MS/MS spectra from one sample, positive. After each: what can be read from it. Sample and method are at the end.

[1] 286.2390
86.0958 (52, C5H12N+), 110.0730 (4), 116.0711 (6, C5H10NO2+ loss of C11H22O), 132.0770 (6), 132.1025 (100, C6H14NO2+ loss of C10H18O), 133.1063 (22), 155.1455 (13), 156.1536 (7), 181.1249 (5), 201.0543 (9), 201.1068 (5), 201.9919 (6), 220.8583 (4), 223.1500 (5), 240.2247 (5), 252.9441 (5), 256.8376 (4), 259.2394 (6)
Assignment: Likely formula C16H31NO3 ([M+H]+, ion C16H32NO3+). Class: Carboxylic acids and derivatives. A better scan would help confirm this. tR 276 s.
Structure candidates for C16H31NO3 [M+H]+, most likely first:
0.28 Leu-C10:0, CCCCCCCCCC(=O)NC(CC(C)C)C(=O)O
0.16 2-(decanoylamino)hexanoic acid, CCCCCCCCCC(=O)NC(CCCC)C(=O)O
0.03 2-(decanoylamino)-3-methylpentanoic acid, CCCCCCCCCC(=O)NC(C(=O)O)C(C)CC (in silico)
0.53 something else

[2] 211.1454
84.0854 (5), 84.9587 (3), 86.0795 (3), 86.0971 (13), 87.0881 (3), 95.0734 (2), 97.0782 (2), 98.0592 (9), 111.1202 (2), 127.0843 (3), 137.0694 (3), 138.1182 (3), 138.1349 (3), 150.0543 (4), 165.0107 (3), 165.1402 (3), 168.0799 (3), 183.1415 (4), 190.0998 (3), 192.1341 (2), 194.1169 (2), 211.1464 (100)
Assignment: Mass differences fit CH2O2 to 165.1402. Small ions: 86.0971 C5H12N+. tR 266 s.

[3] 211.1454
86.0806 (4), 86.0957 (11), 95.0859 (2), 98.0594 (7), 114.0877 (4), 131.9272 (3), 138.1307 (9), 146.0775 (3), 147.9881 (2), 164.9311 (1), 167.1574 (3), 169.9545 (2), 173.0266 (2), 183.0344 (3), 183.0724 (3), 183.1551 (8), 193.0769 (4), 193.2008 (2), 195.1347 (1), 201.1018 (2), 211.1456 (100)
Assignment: Tentatively Cyclo(proline-leucine), CC(C)CC1NC(=O)C2CCCN2C1=O or a related isomer (C11H18N2O2, [M+H]+). tR 268 s.

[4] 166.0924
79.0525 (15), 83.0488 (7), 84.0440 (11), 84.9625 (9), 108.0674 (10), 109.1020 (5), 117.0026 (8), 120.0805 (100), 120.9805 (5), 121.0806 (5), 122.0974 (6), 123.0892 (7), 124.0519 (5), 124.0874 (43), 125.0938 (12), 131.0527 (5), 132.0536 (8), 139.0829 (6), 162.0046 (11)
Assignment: Not annotated. tR 263 s.

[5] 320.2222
85.1001 (9), 86.1041 (6), 95.0865 (5, C7H11+), 97.0333 (9), 102.0550 (7, C4H8NO2+), 105.0750 (6), 120.0818 (98, C8H10N+), 121.0751 (5), 131.0767 (4), 149.0660 (7), 155.1410 (5), 166.0874 (100, C9H12NO2+ loss of C10H18O), 167.0918 (14), 185.0751 (5), 189.0113 (5), 190.9587 (5), 197.0505 (6), 255.1173 (5), 273.0071 (5), 277.1548 (8), 279.1399 (6), 295.6996 (6)
Assignment: Likely formula C19H29NO3 ([M+H]+, ion C19H30NO3+). A better scan would help confirm this. tR 279 s.
Structure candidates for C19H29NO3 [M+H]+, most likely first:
0.11 Phe-C10:0, CCCCCCCCCC(=O)NC(Cc1ccccc1)C(=O)O
0.89 something else

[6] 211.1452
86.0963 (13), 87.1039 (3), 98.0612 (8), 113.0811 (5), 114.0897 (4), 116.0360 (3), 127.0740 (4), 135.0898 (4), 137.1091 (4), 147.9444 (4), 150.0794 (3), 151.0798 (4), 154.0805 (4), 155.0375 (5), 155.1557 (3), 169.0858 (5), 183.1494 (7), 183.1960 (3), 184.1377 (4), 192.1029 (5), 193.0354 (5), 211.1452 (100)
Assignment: Best ion formula, uncertain: C11H19N2O2+. tR 268 s.

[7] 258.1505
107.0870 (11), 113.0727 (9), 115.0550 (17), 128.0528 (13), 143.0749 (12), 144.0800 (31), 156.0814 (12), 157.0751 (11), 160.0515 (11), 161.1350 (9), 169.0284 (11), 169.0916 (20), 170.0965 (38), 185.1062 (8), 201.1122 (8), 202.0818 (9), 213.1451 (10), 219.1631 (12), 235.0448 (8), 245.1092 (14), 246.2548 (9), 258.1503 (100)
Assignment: Likely formula C16H19NO2 ([M+H]+, ion C16H20NO2+). tR 260 s.

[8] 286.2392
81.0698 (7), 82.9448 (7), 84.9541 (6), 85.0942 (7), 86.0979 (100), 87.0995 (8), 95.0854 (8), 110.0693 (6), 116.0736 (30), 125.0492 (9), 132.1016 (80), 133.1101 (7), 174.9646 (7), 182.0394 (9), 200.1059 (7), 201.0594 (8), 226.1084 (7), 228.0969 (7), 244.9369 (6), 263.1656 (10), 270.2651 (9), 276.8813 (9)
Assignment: Composition C16H32NO3+; not identified further. tR 275 s.

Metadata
Organism or sample type: Escherichia coli
MS platform: maXis 4G
Preparation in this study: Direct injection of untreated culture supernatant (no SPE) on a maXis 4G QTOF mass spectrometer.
Run details: setting: American Gut bloom isolates; extract: untreated, no SPE; material: culture supernatant; method: direct injection, maXis 4G
Dataset: AMG Bloom Attack untreated supernatant
